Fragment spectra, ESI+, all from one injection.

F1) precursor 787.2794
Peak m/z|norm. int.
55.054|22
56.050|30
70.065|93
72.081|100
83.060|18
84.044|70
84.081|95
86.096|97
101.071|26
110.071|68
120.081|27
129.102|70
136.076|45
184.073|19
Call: Fragments with one fitting formula: 136.076 C8H10NO+, 110.071 C5H8N3+, 101.071 C4H9N2O+, 86.096 C5H12N+, 84.081 C5H10N+, 84.044 C4H6NO+, 83.060 C4H7N2+, 72.081 C4H10N+, 70.065 C4H8N+, 56.050 C3H6N+, 55.054 C4H7+. Elutes at 4.5 min.

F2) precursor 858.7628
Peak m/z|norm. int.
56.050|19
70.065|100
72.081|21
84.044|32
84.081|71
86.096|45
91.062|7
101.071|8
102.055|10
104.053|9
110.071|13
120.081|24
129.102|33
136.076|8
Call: Fragments with one fitting formula: 136.076 C8H10NO+, 110.071 C5H8N3+, 102.055 C4H8NO2+, 101.071 C4H9N2O+, 86.096 C5H12N+, 84.081 C5H10N+, 84.044 C4H6NO+, 72.081 C4H10N+, 70.065 C4H8N+, 56.050 C3H6N+. Elutes at 4.6 min.

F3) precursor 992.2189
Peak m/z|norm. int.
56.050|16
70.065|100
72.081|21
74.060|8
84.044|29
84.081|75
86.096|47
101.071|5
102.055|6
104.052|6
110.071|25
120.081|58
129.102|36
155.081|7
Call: Fragments with one fitting formula: 155.081 C7H11N2O2+, 110.071 C5H8N3+, 102.055 C4H8NO2+, 101.071 C4H9N2O+, 86.096 C5H12N+, 84.081 C5H10N+, 84.044 C4H6NO+, 74.060 C3H8NO+, 72.081 C4H10N+, 70.065 C4H8N+, 56.050 C3H6N+. Elutes at 4.6 min.

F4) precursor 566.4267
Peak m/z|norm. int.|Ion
69.070|11|C5H9+
79.054|4|
96.081|30|C6H10N+
113.107|14|C6H13N2+
114.091|97|C6H12NO+
209.165|33|C12H21N2O+
226.191|11|C12H24N3O+
227.176|4|C12H23N2O2+
228.159|12|C12H22NO3+
322.248|14|C18H32N3O2+
339.275|4|
435.331|7|C24H43N4O3+
548.417|19|C30H54N5O4+ (H2O lost)
566.427|100|C30H56N5O5+ precursor
Call: [M+H]+ of C30H55N5O5; best candidate, uncertain: O=C1CCCCCNC(=O)CCCCCNC(=O)CCCCCNC(=O)CCCCCNC(=O)CCCCCN1. (p = 0.57). Elutes at 4.4 min.
Ranked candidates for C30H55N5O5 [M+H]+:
- O=C1CCCCCNC(=O)CCCCCNC(=O)CCCCCNC(=O)CCCCCNC(=O)CCCCCN1 (0.57)
- other (0.43)

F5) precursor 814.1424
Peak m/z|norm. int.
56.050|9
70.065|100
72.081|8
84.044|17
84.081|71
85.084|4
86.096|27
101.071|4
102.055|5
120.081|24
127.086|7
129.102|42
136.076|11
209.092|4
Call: Fragments with one fitting formula: 136.076 C8H10NO+, 127.086 C6H11N2O+, 86.096 C5H12N+, 84.081 C5H10N+, 84.044 C4H6NO+, 72.081 C4H10N+, 70.065 C4H8N+, 56.050 C3H6N+. Elutes at 4.4 min.

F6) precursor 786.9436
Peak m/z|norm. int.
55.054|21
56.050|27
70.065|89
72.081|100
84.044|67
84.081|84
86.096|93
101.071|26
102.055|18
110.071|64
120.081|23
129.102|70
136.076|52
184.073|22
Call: Fragments with one fitting formula: 136.076 C8H10NO+, 110.071 C5H8N3+, 102.055 C4H8NO2+, 101.071 C4H9N2O+, 86.096 C5H12N+, 84.081 C5H10N+, 84.044 C4H6NO+, 72.081 C4H10N+, 70.065 C4H8N+, 56.050 C3H6N+, 55.054 C4H7+. Elutes at 4.5 min.

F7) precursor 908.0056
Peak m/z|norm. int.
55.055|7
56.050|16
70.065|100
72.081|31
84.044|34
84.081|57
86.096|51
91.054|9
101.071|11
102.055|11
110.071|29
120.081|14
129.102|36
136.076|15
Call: Fragments with one fitting formula: 136.076 C8H10NO+, 110.071 C5H8N3+, 102.055 C4H8NO2+, 101.071 C4H9N2O+, 91.054 C7H7+, 86.096 C5H12N+, 84.081 C5H10N+, 84.044 C4H6NO+, 72.081 C4H10N+, 70.065 C4H8N+, 56.050 C3H6N+, 55.055 C4H7+. Elutes at 4.6 min.

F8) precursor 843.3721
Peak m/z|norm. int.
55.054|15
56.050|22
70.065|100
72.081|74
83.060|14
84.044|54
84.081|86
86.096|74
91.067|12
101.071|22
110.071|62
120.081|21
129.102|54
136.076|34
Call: Fragments with one fitting formula: 136.076 C8H10NO+, 110.071 C5H8N3+, 101.071 C4H9N2O+, 86.096 C5H12N+, 84.081 C5H10N+, 84.044 C4H6NO+, 83.060 C4H7N2+, 72.081 C4H10N+, 70.065 C4H8N+, 56.050 C3H6N+, 55.054 C4H7+. Elutes at 4.5 min.

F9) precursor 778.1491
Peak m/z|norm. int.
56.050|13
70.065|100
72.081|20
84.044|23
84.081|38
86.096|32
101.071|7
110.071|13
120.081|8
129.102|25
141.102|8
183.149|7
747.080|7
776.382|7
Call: Fragments with one fitting formula: 141.102 C7H13N2O+, 110.071 C5H8N3+, 101.071 C4H9N2O+, 86.096 C5H12N+, 84.081 C5H10N+, 84.044 C4H6NO+, 72.081 C4H10N+, 70.065 C4H8N+, 56.050 C3H6N+. Elutes at 4.4 min.

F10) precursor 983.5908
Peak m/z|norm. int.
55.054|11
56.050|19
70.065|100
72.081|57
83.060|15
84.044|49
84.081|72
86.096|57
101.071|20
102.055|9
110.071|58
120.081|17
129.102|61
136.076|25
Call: Fragments with one fitting formula: 136.076 C8H10NO+, 110.071 C5H8N3+, 102.055 C4H8NO2+, 101.071 C4H9N2O+, 86.096 C5H12N+, 84.081 C5H10N+, 84.044 C4H6NO+, 83.060 C4H7N2+, 72.081 C4H10N+, 70.065 C4H8N+, 56.050 C3H6N+, 55.054 C4H7+. Elutes at 4.5 min.

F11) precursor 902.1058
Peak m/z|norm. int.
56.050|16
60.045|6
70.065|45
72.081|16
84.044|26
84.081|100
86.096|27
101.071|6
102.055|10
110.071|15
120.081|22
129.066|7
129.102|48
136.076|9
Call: Fragments with one fitting formula: 136.076 C8H10NO+, 129.066 C5H9N2O2+, 110.071 C5H8N3+, 102.055 C4H8NO2+, 101.071 C4H9N2O+, 86.096 C5H12N+, 84.081 C5H10N+, 84.044 C4H6NO+, 72.081 C4H10N+, 70.065 C4H8N+, 60.045 C2H6NO+, 56.050 C3H6N+. Elutes at 4.3 min.

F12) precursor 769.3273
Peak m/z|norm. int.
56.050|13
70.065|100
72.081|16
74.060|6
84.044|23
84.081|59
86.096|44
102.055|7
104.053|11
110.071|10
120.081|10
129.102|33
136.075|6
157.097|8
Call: Fragments with one fitting formula: 157.097 C7H13N2O2+, 136.075 C8H10NO+, 110.071 C5H8N3+, 102.055 C4H8NO2+, 86.096 C5H12N+, 84.081 C5H10N+, 84.044 C4H6NO+, 74.060 C3H8NO+, 72.081 C4H10N+, 70.065 C4H8N+, 56.050 C3H6N+. Elutes at 4.4 min.

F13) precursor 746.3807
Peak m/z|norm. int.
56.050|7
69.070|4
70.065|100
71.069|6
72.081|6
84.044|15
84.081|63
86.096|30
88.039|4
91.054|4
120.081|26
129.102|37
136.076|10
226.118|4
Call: Fragments with one fitting formula: 136.076 C8H10NO+, 86.096 C5H12N+, 84.081 C5H10N+, 84.044 C4H6NO+, 72.081 C4H10N+, 70.065 C4H8N+, 56.050 C3H6N+. Elutes at 4.4 min.

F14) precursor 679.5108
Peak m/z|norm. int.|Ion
69.070|13|C5H9+
70.065|9|C4H8N+
79.054|6|C6H7+
96.081|40|C6H10N+
113.107|15|C6H13N2+
114.091|100|C6H12NO+
209.165|27|C12H21N2O+
226.192|6|C12H24N3O+
227.175|7|C12H23N2O2+
228.158|14|
322.248|12|C18H32N3O2+
339.275|5|C18H35N4O2+
661.505|16|
679.510|99|C36H67N6O6+ precursor
Call: [M+H]+ of C36H66N6O6, probably O=C1CCCCCNC(=O)CCCCCNC(=O)CCCCCNC(=O)CCCCCNC(=O)CCCCCNC(=O)CCCCCN1. Likely class: Lactams. (p = 0.74). Elutes at 4.5 min.
Ranked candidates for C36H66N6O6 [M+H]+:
- O=C1CCCCCNC(=O)CCCCCNC(=O)CCCCCNC(=O)CCCCCNC(=O)CCCCCNC(=O)CCCCCN1 (0.74)
- other (0.26)

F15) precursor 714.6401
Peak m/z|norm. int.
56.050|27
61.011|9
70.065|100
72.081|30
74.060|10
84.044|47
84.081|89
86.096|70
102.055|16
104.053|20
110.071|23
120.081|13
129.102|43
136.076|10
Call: Fragments with one fitting formula: 136.076 C8H10NO+, 110.071 C5H8N3+, 102.055 C4H8NO2+, 86.096 C5H12N+, 84.081 C5H10N+, 84.044 C4H6NO+, 74.060 C3H8NO+, 72.081 C4H10N+, 70.065 C4H8N+, 56.050 C3H6N+. Elutes at 4.5 min.

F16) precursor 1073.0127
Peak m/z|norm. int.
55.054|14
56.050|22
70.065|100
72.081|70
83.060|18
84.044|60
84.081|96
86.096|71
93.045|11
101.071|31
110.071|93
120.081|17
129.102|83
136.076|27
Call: Fragments with one fitting formula: 136.076 C8H10NO+, 110.071 C5H8N3+, 101.071 C4H9N2O+, 93.045 C5H5N2+, 86.096 C5H12N+, 84.081 C5H10N+, 84.044 C4H6NO+, 83.060 C4H7N2+, 72.081 C4H10N+, 70.065 C4H8N+, 56.050 C3H6N+, 55.054 C4H7+. Elutes at 4.4 min.

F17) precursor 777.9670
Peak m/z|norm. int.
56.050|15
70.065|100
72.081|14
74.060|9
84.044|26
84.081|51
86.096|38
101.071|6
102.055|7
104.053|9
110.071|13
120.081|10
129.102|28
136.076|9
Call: Fragments with one fitting formula: 136.076 C8H10NO+, 110.071 C5H8N3+, 102.055 C4H8NO2+, 101.071 C4H9N2O+, 86.096 C5H12N+, 84.081 C5H10N+, 84.044 C4H6NO+, 74.060 C3H8NO+, 72.081 C4H10N+, 70.065 C4H8N+, 56.050 C3H6N+. Elutes at 4.3 min.

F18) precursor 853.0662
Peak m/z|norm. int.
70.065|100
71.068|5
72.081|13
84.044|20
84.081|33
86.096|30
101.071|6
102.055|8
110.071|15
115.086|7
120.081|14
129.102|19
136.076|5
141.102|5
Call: Fragments with one fitting formula: 136.076 C8H10NO+, 115.086 C5H11N2O+, 110.071 C5H8N3+, 102.055 C4H8NO2+, 101.071 C4H9N2O+, 86.096 C5H12N+, 84.081 C5H10N+, 84.044 C4H6NO+, 72.081 C4H10N+, 70.065 C4H8N+. Elutes at 4.4 min.

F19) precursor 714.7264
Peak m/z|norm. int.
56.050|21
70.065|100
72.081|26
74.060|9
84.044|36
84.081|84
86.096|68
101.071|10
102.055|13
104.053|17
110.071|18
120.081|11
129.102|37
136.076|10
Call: Fragments with one fitting formula: 136.076 C8H10NO+, 110.071 C5H8N3+, 102.055 C4H8NO2+, 101.071 C4H9N2O+, 86.096 C5H12N+, 84.081 C5H10N+, 84.044 C4H6NO+, 74.060 C3H8NO+, 72.081 C4H10N+, 70.065 C4H8N+, 56.050 C3H6N+. Elutes at 4.5 min.

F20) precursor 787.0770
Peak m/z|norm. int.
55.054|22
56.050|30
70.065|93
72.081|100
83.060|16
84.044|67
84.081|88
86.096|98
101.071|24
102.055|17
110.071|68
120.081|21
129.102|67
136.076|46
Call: Fragments with one fitting formula: 136.076 C8H10NO+, 110.071 C5H8N3+, 102.055 C4H8NO2+, 101.071 C4H9N2O+, 86.096 C5H12N+, 84.081 C5H10N+, 84.044 C4H6NO+, 83.060 C4H7N2+, 72.081 C4H10N+, 70.065 C4H8N+, 56.050 C3H6N+, 55.054 C4H7+. Elutes at 4.5 min.

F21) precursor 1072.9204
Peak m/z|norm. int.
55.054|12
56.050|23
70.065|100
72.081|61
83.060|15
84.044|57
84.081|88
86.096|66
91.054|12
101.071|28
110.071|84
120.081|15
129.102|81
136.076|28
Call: Fragments with one fitting formula: 136.076 C8H10NO+, 110.071 C5H8N3+, 101.071 C4H9N2O+, 91.054 C7H7+, 86.096 C5H12N+, 84.081 C5H10N+, 84.044 C4H6NO+, 83.060 C4H7N2+, 72.081 C4H10N+, 70.065 C4H8N+, 56.050 C3H6N+, 55.054 C4H7+. Elutes at 4.5 min.

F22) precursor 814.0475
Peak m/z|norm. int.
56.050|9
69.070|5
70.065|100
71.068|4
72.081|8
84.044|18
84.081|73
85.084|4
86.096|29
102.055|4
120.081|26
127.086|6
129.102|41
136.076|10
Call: Fragments with one fitting formula: 136.076 C8H10NO+, 127.086 C6H11N2O+, 86.096 C5H12N+, 84.081 C5H10N+, 84.044 C4H6NO+, 72.081 C4H10N+, 70.065 C4H8N+, 56.050 C3H6N+. Elutes at 4.4 min.

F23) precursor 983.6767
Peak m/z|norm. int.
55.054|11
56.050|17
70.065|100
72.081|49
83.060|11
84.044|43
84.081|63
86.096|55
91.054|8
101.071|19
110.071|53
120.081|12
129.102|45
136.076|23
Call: Fragments with one fitting formula: 136.076 C8H10NO+, 110.071 C5H8N3+, 101.071 C4H9N2O+, 91.054 C7H7+, 86.096 C5H12N+, 84.081 C5H10N+, 84.044 C4H6NO+, 83.060 C4H7N2+, 72.081 C4H10N+, 70.065 C4H8N+, 56.050 C3H6N+, 55.054 C4H7+. Elutes at 4.5 min.

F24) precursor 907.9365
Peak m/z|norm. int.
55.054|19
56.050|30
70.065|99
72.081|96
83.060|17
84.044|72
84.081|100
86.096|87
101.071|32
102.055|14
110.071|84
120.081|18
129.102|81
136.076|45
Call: Fragments with one fitting formula: 136.076 C8H10NO+, 110.071 C5H8N3+, 102.055 C4H8NO2+, 101.071 C4H9N2O+, 86.096 C5H12N+, 84.081 C5H10N+, 84.044 C4H6NO+, 83.060 C4H7N2+, 72.081 C4H10N+, 70.065 C4H8N+, 56.050 C3H6N+, 55.054 C4H7+. Elutes at 4.4 min.

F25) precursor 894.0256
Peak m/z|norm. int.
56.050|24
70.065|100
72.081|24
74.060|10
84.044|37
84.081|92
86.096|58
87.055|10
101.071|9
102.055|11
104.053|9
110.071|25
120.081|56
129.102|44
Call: Fragments with one fitting formula: 110.071 C5H8N3+, 102.055 C4H8NO2+, 101.071 C4H9N2O+, 87.055 C3H7N2O+, 86.096 C5H12N+, 84.081 C5H10N+, 84.044 C4H6NO+, 74.060 C3H8NO+, 72.081 C4H10N+, 70.065 C4H8N+, 56.050 C3H6N+. Elutes at 4.6 min.

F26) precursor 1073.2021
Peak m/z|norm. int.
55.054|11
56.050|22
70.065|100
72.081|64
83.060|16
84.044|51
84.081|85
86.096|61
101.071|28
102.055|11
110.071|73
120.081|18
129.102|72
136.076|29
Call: Fragments with one fitting formula: 136.076 C8H10NO+, 110.071 C5H8N3+, 102.055 C4H8NO2+, 101.071 C4H9N2O+, 86.096 C5H12N+, 84.081 C5H10N+, 84.044 C4H6NO+, 83.060 C4H7N2+, 72.081 C4H10N+, 70.065 C4H8N+, 56.050 C3H6N+, 55.054 C4H7+. Elutes at 4.5 min.

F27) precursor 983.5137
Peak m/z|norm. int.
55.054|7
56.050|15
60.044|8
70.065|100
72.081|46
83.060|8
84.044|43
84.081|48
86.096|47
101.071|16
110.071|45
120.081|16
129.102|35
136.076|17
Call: Fragments with one fitting formula: 136.076 C8H10NO+, 110.071 C5H8N3+, 101.071 C4H9N2O+, 86.096 C5H12N+, 84.081 C5H10N+, 84.044 C4H6NO+, 83.060 C4H7N2+, 72.081 C4H10N+, 70.065 C4H8N+, 60.044 C2H6NO+, 56.050 C3H6N+, 55.054 C4H7+. Elutes at 4.6 min.

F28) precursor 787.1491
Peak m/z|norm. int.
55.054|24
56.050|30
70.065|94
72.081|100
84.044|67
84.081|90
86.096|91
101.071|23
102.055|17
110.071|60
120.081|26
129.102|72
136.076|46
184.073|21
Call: Fragments with one fitting formula: 136.076 C8H10NO+, 110.071 C5H8N3+, 102.055 C4H8NO2+, 101.071 C4H9N2O+, 86.096 C5H12N+, 84.081 C5H10N+, 84.044 C4H6NO+, 72.081 C4H10N+, 70.065 C4H8N+, 56.050 C3H6N+, 55.054 C4H7+. Elutes at 4.5 min.

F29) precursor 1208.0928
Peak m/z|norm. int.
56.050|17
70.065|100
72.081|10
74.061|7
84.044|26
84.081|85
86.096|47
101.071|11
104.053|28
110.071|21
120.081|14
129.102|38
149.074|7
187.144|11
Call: Fragments with one fitting formula: 110.071 C5H8N3+, 101.071 C4H9N2O+, 86.096 C5H12N+, 84.081 C5H10N+, 84.044 C4H6NO+, 72.081 C4H10N+, 70.065 C4H8N+, 56.050 C3H6N+. Elutes at 4.4 min.

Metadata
Organism: Mus musculus
Instrument: Q Exactive
Run details: extract: 70% methanol
Dataset: BAAT knockout mouse metabolome
